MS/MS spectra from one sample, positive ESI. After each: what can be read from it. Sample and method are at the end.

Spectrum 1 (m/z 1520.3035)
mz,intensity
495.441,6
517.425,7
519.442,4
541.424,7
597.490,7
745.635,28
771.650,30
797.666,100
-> Composition C94H176NaO12+; not identified further. Another ion of the same compound would help confirm this. Some main peaks are unassigned, so the spectrum may be mixed. It comes off at 19.7 min. CE 27.5.

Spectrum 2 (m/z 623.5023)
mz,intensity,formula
67.055,75,C5H7+
69.070,34,C5H9+
79.054,35,C6H7+
81.070,100,C6H9+
83.086,23,C6H11+
91.055,45,C7H7+
93.070,53,C7H9+
95.086,86,C7H11+
105.070,37,C8H9+
107.086,29,C8H11+
109.102,42,C8H13+
119.086,44,C9H11+
121.102,32,C9H13+
123.117,28,C9H15+
131.086,22,C10H11+
133.102,45,C10H13+
203.180,21,C15H23+
337.274,57,C21H37O3+
-> Best ion formula, uncertain: C41H67O4+. It comes off at 19.7 min. CE 27.5.

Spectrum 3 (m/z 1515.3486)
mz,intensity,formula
109.102,22,C8H13+
123.117,13,C9H15+
183.175,19,C12H23O+
211.207,8,C14H27O+
239.239,9,C16H31O+
439.379,24,C27H51O4+
467.411,54,C29H55O4+
493.427,18,C31H57O4+
495.443,100,C31H59O4+
519.441,64,C33H59O4+
521.456,34,
523.471,38,
547.475,30,
549.490,27,
575.508,43,
779.134,8,
1029.591,8,
1326.600,9,
-> Best ion formula, uncertain: C94H180NO12+. It comes off at 19.7 min. CE 27.5.

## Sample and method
Acquired on: Thermo Q Exactive Orbitrap
Study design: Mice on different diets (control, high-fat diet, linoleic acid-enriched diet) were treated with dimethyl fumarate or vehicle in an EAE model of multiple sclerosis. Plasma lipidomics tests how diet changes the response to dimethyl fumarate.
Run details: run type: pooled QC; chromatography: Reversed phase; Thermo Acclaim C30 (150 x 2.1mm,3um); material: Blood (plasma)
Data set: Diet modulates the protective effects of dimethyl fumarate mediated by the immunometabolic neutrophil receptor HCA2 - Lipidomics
